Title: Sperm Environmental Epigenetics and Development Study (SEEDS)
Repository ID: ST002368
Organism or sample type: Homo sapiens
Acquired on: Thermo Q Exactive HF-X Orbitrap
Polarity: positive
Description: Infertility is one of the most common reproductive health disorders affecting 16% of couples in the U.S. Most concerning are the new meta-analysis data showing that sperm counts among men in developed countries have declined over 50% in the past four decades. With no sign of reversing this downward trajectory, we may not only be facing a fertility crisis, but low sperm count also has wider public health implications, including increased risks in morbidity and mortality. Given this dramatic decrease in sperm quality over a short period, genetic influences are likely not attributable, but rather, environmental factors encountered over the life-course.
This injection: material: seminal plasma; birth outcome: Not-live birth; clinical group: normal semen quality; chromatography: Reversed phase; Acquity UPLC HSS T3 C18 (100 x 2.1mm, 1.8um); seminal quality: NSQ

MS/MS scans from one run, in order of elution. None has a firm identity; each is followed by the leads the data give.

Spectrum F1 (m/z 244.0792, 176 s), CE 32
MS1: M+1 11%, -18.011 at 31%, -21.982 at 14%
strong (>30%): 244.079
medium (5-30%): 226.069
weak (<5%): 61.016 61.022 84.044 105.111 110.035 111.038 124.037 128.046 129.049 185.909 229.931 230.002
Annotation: The ion is C8H15NNaO6+. A better scan would help confirm this.

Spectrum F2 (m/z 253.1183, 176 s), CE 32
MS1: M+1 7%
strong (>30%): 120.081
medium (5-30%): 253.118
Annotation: Likely H-Phe-Ser-OH, NC(Cc1ccccc1)C(=O)NC(CO)C(=O)O or a close isomer (C12H16N2O4, [M+H]+). Class: Carboxylic acids and derivatives. Confidence 0.79.
Fragment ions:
- 253.118 C12H17N2O4+ (precursor)
- 120.081 C8H10N+
Chance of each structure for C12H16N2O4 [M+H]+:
- H-Phe-Ser-OH, NC(Cc1ccccc1)C(=O)NC(CO)C(=O)O 79%
- something else 21%

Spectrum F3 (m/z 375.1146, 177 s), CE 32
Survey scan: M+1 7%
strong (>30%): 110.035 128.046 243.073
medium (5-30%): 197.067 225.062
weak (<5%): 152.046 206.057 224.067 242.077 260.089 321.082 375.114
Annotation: [M+H]+ of C13H18N4O9, probably Nc1c(C(=O)NC(CC(=O)O)C(=O)O)ncn1C1OC(CO)C(O)C1O. Class: Purine nucleosides. Confidence 0.74.
Fragment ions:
- 375.114 C13H19N4O9+ (precursor)
- 260.089 C9H14N3O6+
- 243.073 C8H11N4O5+ from *n1cnc(C(=O)NC(CC(=O)O)C(=O)O)c1N
- 206.057 C9H8N3O3+
- 197.067 C7H9N4O3+
- 128.046 C4H6N3O2+
- 110.035 C4H4N3O+
Chance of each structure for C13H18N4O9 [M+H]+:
- Nc1c(C(=O)NC(CC(=O)O)C(=O)O)ncn1C1OC(CO)C(O)C1O 74%
- something else 26%

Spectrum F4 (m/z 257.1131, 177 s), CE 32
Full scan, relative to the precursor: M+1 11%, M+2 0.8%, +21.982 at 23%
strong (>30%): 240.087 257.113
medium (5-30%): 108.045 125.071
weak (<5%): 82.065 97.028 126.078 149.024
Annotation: Tentatively 1-(beta-Ribofuranosyl)-1,4-dihydronicotinamide, NC(=O)C1=CN(C2OC(CO)C(O)C2O)C=CC1 (C11H16N2O5, [M+H]+). Confidence 0.59.
Fragment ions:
- 257.113 C11H17N2O5+ (precursor)
- 240.087 C11H14NO5+ (loss of NH3)
- 149.024 C8H5O3+
- 125.071 C6H9N2O+
- 108.045 C6H6NO+
- 97.028 C5H5O2+
- 82.065 C5H8N+
Chance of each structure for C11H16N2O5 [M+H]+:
- 1-(beta-Ribofuranosyl)-1,4-dihydronicotinamide, NC(=O)C1=CN(C2OC(CO)C(O)C2O)C=CC1 59%
- NC(=O)C1=CN(C2(O)COC(CO)C2O)C=CC1 3%
- something else 38%

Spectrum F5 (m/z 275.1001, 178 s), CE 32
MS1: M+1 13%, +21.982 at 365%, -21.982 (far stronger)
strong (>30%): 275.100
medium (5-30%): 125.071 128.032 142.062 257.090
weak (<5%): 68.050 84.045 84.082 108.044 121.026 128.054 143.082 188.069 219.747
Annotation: Tentatively H-Phe-Ser-OH, NC(Cc1ccccc1)C(=O)NC(CO)C(=O)O or a related isomer (C12H16N2O4, [M+Na]+). Class: Carboxylic acids and derivatives. Confidence 0.51.
Fragment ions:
- 275.100 C12H16N2NaO4+ (precursor)
- 257.090 C12H14N2NaO3+ (loss of H2O)
- 188.069 C9H11NNaO2+ (loss of C3H5NO2)
- 142.062 C8H9NNa+
- 128.032 C3H7NNaO3+
- 125.071 C6H9N2O+
- 84.045 C4H6NO+
Chance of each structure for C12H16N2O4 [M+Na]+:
- Ser-phe, NC(CO)C(=O)NC(Cc1ccccc1)C(=O)O 30%
- H-Phe-Ser-OH, NC(Cc1ccccc1)C(=O)NC(CO)C(=O)O 29%
- something else 41%

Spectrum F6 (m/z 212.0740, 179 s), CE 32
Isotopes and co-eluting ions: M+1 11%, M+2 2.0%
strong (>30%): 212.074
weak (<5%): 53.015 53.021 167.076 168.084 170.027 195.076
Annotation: Best ion formula, uncertain: C10H14NO2S+. Confidence 0.54.
Fragment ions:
- 212.074 C10H14NO2S+ (precursor)
- 170.027 C7H8NO2S+ (loss of C3H6)
- 168.084 C9H14NS+ (loss of CO2)
- 167.076 C9H13NS+•

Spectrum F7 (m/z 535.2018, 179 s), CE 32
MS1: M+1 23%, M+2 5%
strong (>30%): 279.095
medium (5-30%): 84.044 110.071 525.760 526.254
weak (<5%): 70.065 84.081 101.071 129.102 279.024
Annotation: Best ion formula, uncertain: C22H32N4NaO10+. Another ion of the same compound would help confirm this. Confidence 0.61.
Fragment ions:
- 279.095 C11H16N2NaO5+
- 129.102 C6H13N2O+
- 110.071 C5H8N3+
- 101.071 C4H9N2O+
- 84.081 C5H10N+
- 84.044 C4H6NO+

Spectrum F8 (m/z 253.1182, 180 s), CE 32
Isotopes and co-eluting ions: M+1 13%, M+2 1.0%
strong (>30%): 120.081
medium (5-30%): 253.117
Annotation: Tentatively H-Phe-Ser-OH, NC(Cc1ccccc1)C(=O)NC(CO)C(=O)O or a related isomer (C12H16N2O4, [M+H]+). Class: Carboxylic acids and derivatives. A better scan would help confirm this. Confidence 0.67.
Fragment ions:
- 253.117 C12H17N2O4+ (precursor)
- 120.081 C8H10N+
Chance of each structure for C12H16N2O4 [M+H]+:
- H-Phe-Ser-OH, NC(Cc1ccccc1)C(=O)NC(CO)C(=O)O 67%
- something else 33%

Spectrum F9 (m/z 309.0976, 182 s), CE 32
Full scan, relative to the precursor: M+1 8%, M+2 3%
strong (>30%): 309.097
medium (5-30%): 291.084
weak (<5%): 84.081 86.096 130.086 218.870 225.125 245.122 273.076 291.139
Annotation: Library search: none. Formula: undetermined. Neutral losses: 2 H2O to 273.076. Small ions: 86.096 C5H12N+, 84.081 C5H10N+.

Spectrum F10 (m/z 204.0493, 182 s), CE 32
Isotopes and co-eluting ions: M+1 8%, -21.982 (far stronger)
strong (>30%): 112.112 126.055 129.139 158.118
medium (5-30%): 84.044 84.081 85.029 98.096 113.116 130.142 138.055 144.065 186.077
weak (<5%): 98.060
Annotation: The ion is C6H7N5NaO2+. Another ion of the same compound would help confirm this. Some main peaks are unassigned, so the spectrum may be mixed.

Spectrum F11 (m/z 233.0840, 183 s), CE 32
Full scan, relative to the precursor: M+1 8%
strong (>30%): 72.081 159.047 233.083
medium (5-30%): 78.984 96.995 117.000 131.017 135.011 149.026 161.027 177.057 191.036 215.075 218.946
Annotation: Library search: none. Formula: undetermined.

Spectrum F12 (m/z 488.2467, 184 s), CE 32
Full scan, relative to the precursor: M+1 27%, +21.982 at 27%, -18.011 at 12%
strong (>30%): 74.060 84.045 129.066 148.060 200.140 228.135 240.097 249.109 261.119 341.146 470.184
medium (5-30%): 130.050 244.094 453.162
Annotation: C19H34N7O8+; most likely C19H33N7O8 as [M+H]+. No structure assigned. Class: Polypeptides. A better scan would help confirm this. Confidence 0.91.
Fragment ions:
- 341.146 C14H21N4O6+
- 261.119 C9H17N4O5+
- 249.109 C9H17N2O6+
- 244.094 C10H10N7O+
- 240.097 C10H14N3O4+
- 228.135 C10H18N3O3+
- 200.140 C9H18N3O2+
- 148.060 C5H10NO4+
- 130.050 C5H8NO3+
- 129.066 C5H9N2O2+
- 84.045 C4H6NO+
- 74.060 C3H8NO+

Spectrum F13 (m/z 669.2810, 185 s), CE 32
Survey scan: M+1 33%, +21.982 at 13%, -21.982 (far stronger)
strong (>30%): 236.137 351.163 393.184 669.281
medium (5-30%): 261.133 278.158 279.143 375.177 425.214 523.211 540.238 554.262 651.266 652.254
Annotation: C25H42N8NaO12+; most likely C25H42N8O12 as [M+Na]+. No structure assigned. Confidence 0.83.
Fragment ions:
- 669.281 C25H42N8NaO12+ (precursor)
- 652.254 C25H39N7NaO12+ (loss of NH3)
- 540.238 C20H35N7NaO9+
- 236.137 C10H19N3NaO2+

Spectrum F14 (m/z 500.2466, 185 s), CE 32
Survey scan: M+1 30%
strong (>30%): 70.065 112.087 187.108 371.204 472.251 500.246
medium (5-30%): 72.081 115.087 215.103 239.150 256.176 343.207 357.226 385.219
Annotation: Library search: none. Formula: undetermined. Neutral losses: CO to 472.251, C5H7NO3 to 371.204. Small ions: 115.087 C5H11N2O+, 112.087 C5H10N3+, 72.081 C4H10N+, 70.065 C4H8N+.

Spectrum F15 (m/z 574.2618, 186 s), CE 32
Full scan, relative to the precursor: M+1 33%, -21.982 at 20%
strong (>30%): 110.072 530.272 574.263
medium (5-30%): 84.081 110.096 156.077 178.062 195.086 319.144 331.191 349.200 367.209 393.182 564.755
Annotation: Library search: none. Formula: undetermined. Neutral losses: CO2 to 530.272. Small ions: 156.077 C6H10N3O2+, 110.096 C7H12N+, 110.072 C5H8N3+, 84.081 C5H10N+.
